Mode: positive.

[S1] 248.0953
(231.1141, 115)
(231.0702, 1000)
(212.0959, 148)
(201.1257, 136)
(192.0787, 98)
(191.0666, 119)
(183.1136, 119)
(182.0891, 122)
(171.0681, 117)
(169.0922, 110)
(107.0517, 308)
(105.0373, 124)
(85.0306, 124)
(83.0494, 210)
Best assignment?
Losses from the precursor: NH3 to 231.0702. No formula scored well. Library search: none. It comes off at 4.1 min.

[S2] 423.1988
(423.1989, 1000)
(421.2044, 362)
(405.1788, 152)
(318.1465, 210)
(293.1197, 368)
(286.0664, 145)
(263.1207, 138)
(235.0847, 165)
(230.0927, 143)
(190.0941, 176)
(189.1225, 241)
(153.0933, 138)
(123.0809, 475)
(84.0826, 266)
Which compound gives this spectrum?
No formula scored well. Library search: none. It comes off at 4.2 min.

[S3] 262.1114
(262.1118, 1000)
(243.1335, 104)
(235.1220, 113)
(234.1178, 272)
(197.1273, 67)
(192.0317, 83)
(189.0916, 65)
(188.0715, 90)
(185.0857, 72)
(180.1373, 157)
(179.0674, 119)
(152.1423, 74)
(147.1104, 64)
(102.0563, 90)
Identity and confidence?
Losses from the precursor: CO to 234.1178. Low-mass fragments fit 102.0563 C4H8NO2+. No formula scored well. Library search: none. It comes off at 4.2 min.

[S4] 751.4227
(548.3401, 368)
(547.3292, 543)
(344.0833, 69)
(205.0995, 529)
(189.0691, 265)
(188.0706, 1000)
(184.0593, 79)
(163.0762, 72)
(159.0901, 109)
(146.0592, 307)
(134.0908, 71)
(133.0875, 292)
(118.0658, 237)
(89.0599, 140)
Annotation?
Low-mass fragments fit 133.0875 C6H13O3+, 118.0658 C8H8N+, 89.0599 C4H9O2+. Commonly read as 133.0875 (polyethylene glycol unit), though other structures fit. No formula scored well. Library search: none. It comes off at 4.3 min.

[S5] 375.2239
(297.1594, 112) C15H23NO5+•
(271.1901, 114)
(270.1816, 466) C13H24N3O3+
(225.1570, 247) C7H21N4O4+
(215.1428, 239) C13H17N3+•
(206.1244, 136)
(205.1186, 1000) C8H17N2O4+
(188.0713, 210) C11H10NO2+
(171.1157, 315)
(146.0635, 147)
(143.1178, 560) C7H15N2O+
(130.0489, 112)
(116.0688, 127)
(86.0965, 162) C5H12N+
Annotation?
Ion formula probably C16H31N4O6+. Confidence 0.55. It comes off at 4.3 min.

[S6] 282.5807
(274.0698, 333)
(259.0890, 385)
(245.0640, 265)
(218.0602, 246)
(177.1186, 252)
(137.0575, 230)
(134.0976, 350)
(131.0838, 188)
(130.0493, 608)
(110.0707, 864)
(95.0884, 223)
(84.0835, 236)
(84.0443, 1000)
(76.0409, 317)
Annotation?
No formula scored well. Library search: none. It comes off at 4.3 min.

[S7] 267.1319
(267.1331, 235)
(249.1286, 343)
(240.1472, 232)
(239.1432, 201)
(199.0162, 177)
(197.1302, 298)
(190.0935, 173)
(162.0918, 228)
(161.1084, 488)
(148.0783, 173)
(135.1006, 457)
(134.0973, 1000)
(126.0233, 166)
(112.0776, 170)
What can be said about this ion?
No formula scored well. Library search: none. It comes off at 4.3 min.

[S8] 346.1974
(329.2104, 178)
(328.1845, 72)
(255.2067, 128)
(254.2026, 141)
(253.1982, 123)
(229.1187, 839) C10H17N2O4+
(202.1215, 163)
(201.1244, 1000) C9H17N2O3+
(185.0974, 68) C13H13O+
(184.0978, 102) C9H14NO3+
(133.0882, 75)
(89.0618, 143)
(86.0970, 362) C5H12N+
(85.0652, 74) C5H9O+
Best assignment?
Ion formula probably C15H28N3O6+. Confidence 0.87. It comes off at 4.3 min.
Ranked candidates for C15H27N3O6 [M+H]+: Leu-Asp-Val, CC(C)CC(N)C(=O)NC(CC(=O)O)C(=O)NC(C(=O)O)C(C)C, p=15%; Asp-Ile-Val, CCC(C)C(NC(=O)C(N)CC(=O)O)C(=O)NC(C(=O)O)C(C)C, p=13%; Asp-Leu-Val, CC(C)CC(NC(=O)C(N)CC(=O)O)C(=O)NC(C(=O)O)C(C)C, p=9%; Ile-Asp-Val, CCC(C)C(N)C(=O)NC(CC(=O)O)C(=O)NC(C(=O)O)C(C)C, p=4%; Glu-Val-Val, CC(C)C(NC(=O)C(NC(=O)C(N)CCC(=O)O)C(C)C)C(=O)O, p=3%; something else, p=56%

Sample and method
Organism or sample type: Mus musculus
Acquired on: maXis 4G
Preparation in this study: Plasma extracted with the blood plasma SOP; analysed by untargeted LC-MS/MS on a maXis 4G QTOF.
Group: germ-free mouse
Project: Nobel twin study blood plasma
